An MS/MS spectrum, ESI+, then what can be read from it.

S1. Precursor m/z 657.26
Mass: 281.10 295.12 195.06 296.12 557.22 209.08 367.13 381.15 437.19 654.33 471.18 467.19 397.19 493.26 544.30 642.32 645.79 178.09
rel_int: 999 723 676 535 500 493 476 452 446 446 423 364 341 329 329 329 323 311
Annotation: Ion formula probably C32H42NaO13+. A better scan would help confirm this. (p = 0.71). RT 3.7 min.

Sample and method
Source: Cyanobacteria
Instrument: maXis
Preparation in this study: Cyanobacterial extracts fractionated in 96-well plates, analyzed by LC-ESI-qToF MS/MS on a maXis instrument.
Method: LC-ESI-qToF MS/MS, maXis
Data set: Cyanobacteria
